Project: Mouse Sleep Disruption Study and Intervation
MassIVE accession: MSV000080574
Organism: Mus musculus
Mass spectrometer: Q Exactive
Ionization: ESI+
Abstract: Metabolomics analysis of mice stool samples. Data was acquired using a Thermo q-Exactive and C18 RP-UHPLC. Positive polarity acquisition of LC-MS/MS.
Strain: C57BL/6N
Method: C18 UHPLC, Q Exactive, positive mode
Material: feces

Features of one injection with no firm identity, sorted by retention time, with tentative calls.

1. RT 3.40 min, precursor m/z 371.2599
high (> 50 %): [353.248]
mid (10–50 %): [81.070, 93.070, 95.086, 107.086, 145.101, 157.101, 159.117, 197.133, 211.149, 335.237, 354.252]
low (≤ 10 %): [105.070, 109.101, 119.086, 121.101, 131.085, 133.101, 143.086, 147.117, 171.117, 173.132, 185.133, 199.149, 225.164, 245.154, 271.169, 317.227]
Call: Likely formula C24H38O5 ([M+H-2H2O]+, ion C24H35O3+). Likely class: Steroids and steroid derivatives.
Fragment ions: 81.070 C6H9+ | 93.070 C7H9+ | 95.086 C7H11+ | 105.070 C8H9+ | 107.086 C8H11+ | 109.101 C8H13+ | 119.086 C9H11+ | 131.085 C10H11+ | 143.086 C11H11+ | 145.101 C11H13+ | 147.117 C11H15+ | 157.101 C12H13+ | 159.117 C12H15+ | 171.117 C13H15+ | 173.132 C13H17+ | 185.133 C14H17+ | 197.133 C15H17+ | 199.149 C15H19+ | 211.149 C16H19+ | 225.164 C17H21+ | 245.154 C16H21O2+ | 271.169 C18H23O2+ | 317.227 C24H29+ loss of 3 H2O | 335.237 C24H31O+ loss of 2 H2O | 353.248 C24H33O2+ loss of H2O
Ranked candidates for C24H38O5 [M+H-2H2O]+: CC(CCC(=O)O)C1CCC2C3C(=CC(O)C12C)C1(C)CCC(O)CC1CC3O: 0.12 | CC(CCC(=O)O)C1CCC2C3C(=O)C(O)C4CC(O)CCC4(C)C3CCC12C: 0.10 | CC(CCC(=O)O)C1CCC2C3C(O)C=C4CC(O)CCC4(C)C3C(O)CC12C: 0.03 | other: 0.75

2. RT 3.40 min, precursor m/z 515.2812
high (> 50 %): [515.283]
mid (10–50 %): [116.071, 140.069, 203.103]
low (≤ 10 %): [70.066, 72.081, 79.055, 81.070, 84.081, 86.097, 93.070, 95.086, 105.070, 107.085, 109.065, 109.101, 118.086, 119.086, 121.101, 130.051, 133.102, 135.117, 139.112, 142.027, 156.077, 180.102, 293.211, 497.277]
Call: By mass alone: 139.112 C9H15O+, 135.117 C10H15+, 130.051 C5H8NO3+, 119.086 C9H11+, 118.086 C5H12NO2+, 116.071 C5H10NO2+, 109.101 C8H13+, 107.085 C8H11+, 105.070 C8H9+, 95.086 C7H11+, 93.070 C7H9+, 86.097 C5H12N+, 84.081 C5H10N+, 81.070 C6H9+, 79.055 C6H7+, 72.081 C4H10N+, 70.066 C4H8N+.

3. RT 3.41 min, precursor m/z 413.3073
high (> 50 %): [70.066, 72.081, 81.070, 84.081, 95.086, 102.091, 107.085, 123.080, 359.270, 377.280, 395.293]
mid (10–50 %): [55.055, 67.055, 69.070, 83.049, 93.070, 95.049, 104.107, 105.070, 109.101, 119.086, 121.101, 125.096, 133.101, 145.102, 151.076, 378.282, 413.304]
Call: By mass alone: 145.102 C11H13+, 125.096 C8H13O+, 119.086 C9H11+, 109.101 C8H13+, 107.085 C8H11+, 105.070 C8H9+, 104.107 C5H14NO+, 95.086 C7H11+, 93.070 C7H9+, 84.081 C5H10N+, 83.049 C5H7O+, 81.070 C6H9+, 72.081 C4H10N+, 70.066 C4H8N+, 69.070 C5H9+, 67.055 C5H7+, 55.055 C4H7+.

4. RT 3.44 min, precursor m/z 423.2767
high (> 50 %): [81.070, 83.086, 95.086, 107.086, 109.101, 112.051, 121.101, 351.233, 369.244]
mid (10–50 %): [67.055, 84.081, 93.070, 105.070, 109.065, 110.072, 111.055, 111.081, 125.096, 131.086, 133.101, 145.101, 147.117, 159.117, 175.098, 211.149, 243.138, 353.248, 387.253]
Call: Losses from the precursor: 3 H2O to 369.244. By mass alone: 159.117 C12H15+, 147.117 C11H15+, 145.101 C11H13+, 131.086 C10H11+, 111.081 C7H11O+, 111.055 C5H7N2O+, 109.101 C8H13+, 109.065 C7H9O+, 107.086 C8H11+, 105.070 C8H9+, 95.086 C7H11+, 93.070 C7H9+, 84.081 C5H10N+, 83.086 C6H11+, 81.070 C6H9+, 67.055 C5H7+.

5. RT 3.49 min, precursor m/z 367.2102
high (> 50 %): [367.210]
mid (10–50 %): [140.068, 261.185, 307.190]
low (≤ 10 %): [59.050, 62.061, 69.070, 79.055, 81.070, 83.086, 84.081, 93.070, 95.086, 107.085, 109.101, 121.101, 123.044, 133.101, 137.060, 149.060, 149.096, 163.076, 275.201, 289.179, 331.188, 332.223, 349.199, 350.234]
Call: Likely formula C18H32O6 ([M+Na]+, ion C18H32NaO6+). This scan alone may not settle the call.
Fragment ions: 59.050 C3H7O+ | 69.070 C5H9+ | 79.055 C6H7+ | 81.070 C6H9+ | 93.070 C7H9+ | 95.086 C7H11+ | 109.101 C8H13+ | 123.044 C7H7O2+ | 137.060 C8H9O2+ | 149.060 C9H9O2+ | 163.076 C10H11O2+ | 261.185 C17H25O2+ | 349.199 C18H30NaO5+ loss of H2O | 367.210 precursor

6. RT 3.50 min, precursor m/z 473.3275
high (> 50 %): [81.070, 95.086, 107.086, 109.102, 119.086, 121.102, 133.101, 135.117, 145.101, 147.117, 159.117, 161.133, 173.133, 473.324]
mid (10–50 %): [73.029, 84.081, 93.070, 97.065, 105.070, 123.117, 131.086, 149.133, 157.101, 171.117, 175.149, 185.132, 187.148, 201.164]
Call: By mass alone: 173.133 C13H17+, 171.117 C13H15+, 161.133 C12H17+, 159.117 C12H15+, 157.101 C12H13+, 149.133 C11H17+, 147.117 C11H15+, 145.101 C11H13+, 135.117 C10H15+, 131.086 C10H11+, 123.117 C9H15+, 119.086 C9H11+, 109.102 C8H13+, 107.086 C8H11+, 105.070 C8H9+, 97.065 C6H9O+, 95.086 C7H11+, 93.070 C7H9+, 84.081 C5H10N+, 81.070 C6H9+, 73.029 C3H5O2+.

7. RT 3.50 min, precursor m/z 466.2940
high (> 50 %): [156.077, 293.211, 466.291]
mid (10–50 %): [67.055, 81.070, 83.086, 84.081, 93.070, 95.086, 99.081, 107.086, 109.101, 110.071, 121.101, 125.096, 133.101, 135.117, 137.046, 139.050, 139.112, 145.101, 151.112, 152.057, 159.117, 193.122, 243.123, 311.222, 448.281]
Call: By mass alone: 159.117 C12H15+, 145.101 C11H13+, 139.050 C6H7N2O2+, 135.117 C10H15+, 109.101 C8H13+, 107.086 C8H11+, 99.081 C6H11O+, 95.086 C7H11+, 93.070 C7H9+, 84.081 C5H10N+, 83.086 C6H11+, 81.070 C6H9+, 67.055 C5H7+. Ranked ion formulas (unconfirmed): C24H40N3O6+, score 0.25.

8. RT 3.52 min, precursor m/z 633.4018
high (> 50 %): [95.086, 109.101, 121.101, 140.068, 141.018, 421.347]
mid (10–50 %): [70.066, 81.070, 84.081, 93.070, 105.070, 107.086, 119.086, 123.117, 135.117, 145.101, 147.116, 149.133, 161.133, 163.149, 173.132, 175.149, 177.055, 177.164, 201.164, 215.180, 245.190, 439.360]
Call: By mass alone: 173.132 C13H17+, 163.149 C12H19+, 161.133 C12H17+, 149.133 C11H17+, 147.116 C11H15+, 145.101 C11H13+, 135.117 C10H15+, 123.117 C9H15+, 119.086 C9H11+, 109.101 C8H13+, 107.086 C8H11+, 105.070 C8H9+, 95.086 C7H11+, 93.070 C7H9+, 84.081 C5H10N+, 81.070 C6H9+, 70.066 C4H8N+.
